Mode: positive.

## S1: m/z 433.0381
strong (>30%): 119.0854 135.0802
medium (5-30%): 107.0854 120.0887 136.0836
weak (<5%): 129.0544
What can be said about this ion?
Candidate ion formulas, none certain: C15H17N2O9S2+ 0.09. Fragments with one fitting formula: 135.0802 C9H11O+, 119.0854 C9H11+, 107.0854 C8H11+. Eluted at 0.5 min.

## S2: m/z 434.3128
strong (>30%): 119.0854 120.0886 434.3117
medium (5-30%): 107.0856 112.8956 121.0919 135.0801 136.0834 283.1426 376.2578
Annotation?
Best ion formula, uncertain: C23H40N5O3+. Another ion of the same compound would help confirm this. Estimated probability 0.64. Eluted at 0.5 min.
Peak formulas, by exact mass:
107.0856 = C8H11+
119.0854 = C9H11+
135.0801 = C9H11O+
376.2578 = C21H34N3O3+ (C2H6N2 lost)
434.3117 = C23H40N5O3+ (precursor)

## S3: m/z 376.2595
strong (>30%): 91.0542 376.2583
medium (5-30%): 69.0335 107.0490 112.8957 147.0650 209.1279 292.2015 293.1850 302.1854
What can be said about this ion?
[M+H]+ of C21H33N3O3; a weak lead is CC(C)(C)C(=O)Nc1cc(NC(=O)C(C)(C)C)cc(NC(=O)C(C)(C)C)c1 or something close to it. Estimated probability 0.51. Eluted at 0.5 min.
Peak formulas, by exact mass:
69.0335 = C4H5O+
91.0542 = C7H7+
107.0490 = C7H7O+
209.1279 = C11H17N2O2+
292.2015 = C16H26N3O2+ (C5H8O lost)
293.1850 = C16H25N2O3+ (C5H9N lost)
302.1854 = C17H24N3O2+ (C4H10O lost)
376.2583 = C21H34N3O3+ (precursor)
Chance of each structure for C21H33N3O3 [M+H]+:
CC(C)(C)C(=O)Nc1cc(NC(=O)C(C)(C)C)cc(NC(=O)C(C)(C)C)c1 (0.42)
N-[3,5-bis(2-methylbutanoylamino)phenyl]-2-methylbutanamide, CCC(C)C(=O)Nc1cc(NC(=O)C(C)CC)cc(NC(=O)C(C)CC)c1 (0.05)
none of these (0.53)

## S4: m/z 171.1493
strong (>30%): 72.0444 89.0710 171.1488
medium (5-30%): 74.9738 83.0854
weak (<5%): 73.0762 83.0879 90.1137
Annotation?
C9H19N2O+; most likely C9H18N2O as [M+H]+. No structure assigned. Estimated probability 0.89. Eluted at 0.6 min.
Peak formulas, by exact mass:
72.0444 = C3H6NO+ (C6H13N lost)
73.0762 = C3H9N2+ (C6H10O lost)
83.0854 = C6H11+ (C3H8N2O lost)
89.0710 = C3H9N2O+ (C6H10 lost)
171.1488 = C9H19N2O+ (precursor)
Chance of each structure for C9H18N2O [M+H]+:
3-Cyclohexyl-1,1-dimethylurea, CN(C)C(=O)NC1CCCCC1 (0.28)
none of these (0.72)

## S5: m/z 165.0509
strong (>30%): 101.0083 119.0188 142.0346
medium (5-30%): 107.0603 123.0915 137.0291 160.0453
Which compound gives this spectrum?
Probably not a sample metabolite as such: magnesium adduct ion, MgC6H9N2O2+. Estimated probability 0.76. Eluted at 0.7 min.

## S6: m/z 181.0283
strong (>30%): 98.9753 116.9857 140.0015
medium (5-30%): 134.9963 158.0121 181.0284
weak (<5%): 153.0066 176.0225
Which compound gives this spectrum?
Probably not a sample metabolite as such: calcium adduct ion, CaC6H9N2O2+. Estimated probability 0.89. Eluted at 0.7 min.

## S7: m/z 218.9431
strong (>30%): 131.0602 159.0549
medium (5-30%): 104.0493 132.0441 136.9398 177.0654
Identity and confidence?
Unassigned. Eluted at 0.9 min.

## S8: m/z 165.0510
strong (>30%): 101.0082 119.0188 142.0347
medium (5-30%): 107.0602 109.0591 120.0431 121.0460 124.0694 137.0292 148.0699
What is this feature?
Probably not a sample metabolite as such: magnesium adduct ion, MgC6H9N2O2+. Estimated probability 0.76. Eluted at 1.0 min.

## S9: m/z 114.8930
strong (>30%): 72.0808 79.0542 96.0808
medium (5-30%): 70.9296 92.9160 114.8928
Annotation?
Unknown. Eluted at 1.0 min.

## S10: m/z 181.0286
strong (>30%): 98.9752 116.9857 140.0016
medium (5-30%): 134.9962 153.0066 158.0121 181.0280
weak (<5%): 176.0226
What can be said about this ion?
Probably not a sample metabolite as such: calcium adduct ion, CaC6H9N2O2+. Estimated probability 0.89. Eluted at 1.1 min.

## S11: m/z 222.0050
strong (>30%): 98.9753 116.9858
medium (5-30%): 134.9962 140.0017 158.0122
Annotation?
Probably not a sample metabolite as such: calcium adduct ion, CaC6H9NO4Na+. Estimated probability 0.94. Eluted at 1.1 min.

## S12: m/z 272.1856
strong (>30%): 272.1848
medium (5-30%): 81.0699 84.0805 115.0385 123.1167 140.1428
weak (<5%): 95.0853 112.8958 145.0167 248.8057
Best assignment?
[M+H]+ of C14H25NO4; a weak lead is COC(=O)CCC(=O)OC1CC(C)(C)NC(C)(C)C1 or something close to it. Estimated probability 0.50. Eluted at 1.1 min.
Peak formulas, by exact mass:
81.0699 = C6H9+
84.0805 = C5H10N+
95.0853 = C7H11+
115.0385 = C5H7O3+
123.1167 = C9H15+
140.1428 = C9H18N+
272.1848 = C14H26NO4+ (precursor)
Chance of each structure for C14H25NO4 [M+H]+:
COC(=O)CCC(=O)OC1CC(C)(C)NC(C)(C)C1 (0.38)
CC1(C)CC(OC(=O)CCCC(=O)O)CC(C)(C)N1 (0.37)
none of these (0.25)

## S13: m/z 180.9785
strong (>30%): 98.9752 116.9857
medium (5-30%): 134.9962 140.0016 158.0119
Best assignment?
Reads as inorganic or metal-containing ion. Estimated probability 0.80. Eluted at 1.1 min.

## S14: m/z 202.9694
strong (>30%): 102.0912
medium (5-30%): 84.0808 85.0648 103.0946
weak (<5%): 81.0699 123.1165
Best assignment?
No confident match or formula. Eluted at 1.4 min.

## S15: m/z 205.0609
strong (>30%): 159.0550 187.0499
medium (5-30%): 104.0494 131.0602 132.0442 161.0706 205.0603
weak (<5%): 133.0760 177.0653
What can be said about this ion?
Best ion formula, uncertain: C10H9N2O3+. The call may need more than this one scan. Estimated probability 0.82. Eluted at 1.5 min.
Peak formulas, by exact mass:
104.0494 = C7H6N+
131.0602 = C8H7N2+ (C2H2O3 lost)
132.0442 = C8H6NO+ (C2H3NO2 lost)
159.0550 = C9H7N2O+ (CH2O2 lost)
161.0706 = C9H9N2O+ (CO2 lost)
187.0499 = C10H7N2O2+ (H2O lost)
205.0603 = C10H9N2O3+ (precursor)
Chance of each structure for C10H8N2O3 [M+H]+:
2-(2-oxoquinoxalin-1-yl)acetic acid, O=C(O)Cn1c(=O)cnc2ccccc21 (0.33)
3a,5-dihydro-3H-[1,3]oxazolo[3,4-a]quinoxaline-1,4-dione, O=C1Nc2ccccc2N2C(=O)OCC12 (0.06)
none of these (0.61)

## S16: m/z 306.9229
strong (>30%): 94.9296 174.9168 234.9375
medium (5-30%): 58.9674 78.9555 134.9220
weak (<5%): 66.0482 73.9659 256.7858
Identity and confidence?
Reads as inorganic or metal-containing ion. Estimated probability 0.80. Eluted at 1.6 min.

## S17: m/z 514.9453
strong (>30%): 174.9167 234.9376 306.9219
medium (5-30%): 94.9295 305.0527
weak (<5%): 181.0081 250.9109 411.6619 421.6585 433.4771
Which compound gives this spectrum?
Reads as inorganic or metal-containing ion. Estimated probability 0.80. Eluted at 1.6 min.

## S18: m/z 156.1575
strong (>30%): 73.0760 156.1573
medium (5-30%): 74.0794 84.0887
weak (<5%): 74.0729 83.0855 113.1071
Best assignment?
Ion formula C9H19N2+; adduct and structure open. What was isolated is the M+1 isotope of that ion. Estimated probability 0.97. Eluted at 1.7 min.

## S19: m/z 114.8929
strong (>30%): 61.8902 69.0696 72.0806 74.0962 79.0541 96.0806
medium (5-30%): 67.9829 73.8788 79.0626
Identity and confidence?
Unassigned. Eluted at 1.8 min.

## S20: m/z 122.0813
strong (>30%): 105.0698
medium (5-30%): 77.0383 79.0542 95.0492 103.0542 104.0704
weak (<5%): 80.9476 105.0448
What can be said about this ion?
Best ion formula, uncertain: C4H12NO3+. Much of the strong signal is not assigned to this ion. Eluted at 1.8 min.

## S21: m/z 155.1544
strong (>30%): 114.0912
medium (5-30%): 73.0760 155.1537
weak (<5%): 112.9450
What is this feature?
C9H19N2+; most likely C9H18N2 as [M+H]+. No structure assigned. Much of the strong signal is not assigned to this ion. Eluted at 1.8 min.

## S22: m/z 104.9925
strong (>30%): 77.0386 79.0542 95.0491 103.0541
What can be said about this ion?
No annotation. Eluted at 1.8 min.

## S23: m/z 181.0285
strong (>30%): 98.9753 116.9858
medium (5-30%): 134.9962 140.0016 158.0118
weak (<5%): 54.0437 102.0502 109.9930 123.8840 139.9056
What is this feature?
Probably not a sample metabolite as such: calcium adduct ion, CaC6H9N2O2+. Estimated probability 0.89. Eluted at 2.0 min.

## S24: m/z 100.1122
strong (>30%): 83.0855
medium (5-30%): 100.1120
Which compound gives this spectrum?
Ion formula C6H14N+; adduct and structure open. A better scan would help confirm this. Estimated probability 0.98. Eluted at 2.1 min.
Peak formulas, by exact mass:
83.0855 = C6H11+ (NH3 lost)
100.1120 = C6H14N+ (precursor)

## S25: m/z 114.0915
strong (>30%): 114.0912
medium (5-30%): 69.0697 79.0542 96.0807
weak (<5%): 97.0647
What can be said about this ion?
Likely Caprolactam, OC1=NCCCCC1 (C6H11NO, [M+H]+). Estimated probability 0.71. Eluted at 2.4 min.
Peak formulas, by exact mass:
69.0697 = C5H9+ (CH3NO lost)
79.0542 = C6H7+ (H2O + NH3 lost)
96.0807 = C6H10N+ (H2O lost)
97.0647 = C6H9O+ (NH3 lost)
114.0912 = C6H12NO+ (precursor)
Chance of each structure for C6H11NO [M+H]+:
Caprolactam, OC1=NCCCCC1 (0.71)
none of these (0.29)

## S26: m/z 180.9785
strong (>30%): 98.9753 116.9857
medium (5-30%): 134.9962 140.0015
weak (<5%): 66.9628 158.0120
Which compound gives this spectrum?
Reads as inorganic or metal-containing ion. Estimated probability 0.80. Eluted at 2.5 min.

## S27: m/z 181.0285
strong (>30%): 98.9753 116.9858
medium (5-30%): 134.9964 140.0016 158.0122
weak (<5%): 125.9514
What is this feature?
Probably not a sample metabolite as such: calcium adduct ion, CaC6H9N2O2+. Estimated probability 0.89. Eluted at 2.5 min.

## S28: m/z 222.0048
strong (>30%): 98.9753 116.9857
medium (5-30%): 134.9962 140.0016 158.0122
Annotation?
Probably not a sample metabolite as such: calcium adduct ion, CaC6H9NO4Na+. Estimated probability 0.94. Eluted at 3.0 min.

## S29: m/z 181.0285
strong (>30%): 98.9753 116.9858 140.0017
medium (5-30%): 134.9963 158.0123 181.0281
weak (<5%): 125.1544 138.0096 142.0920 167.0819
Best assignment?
Probably not a sample metabolite as such: calcium adduct ion, CaC6H9N2O2+. Estimated probability 0.89. Eluted at 3.2 min.

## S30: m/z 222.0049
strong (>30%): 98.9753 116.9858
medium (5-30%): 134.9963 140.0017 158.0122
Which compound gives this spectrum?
Probably not a sample metabolite as such: calcium adduct ion, CaC6H9NO4Na+. Estimated probability 0.94. Eluted at 3.4 min.

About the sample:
MS platform: Thermo Fusion
This injection: run type: standard; material: metabolite standards; method: positive ion mode
Title: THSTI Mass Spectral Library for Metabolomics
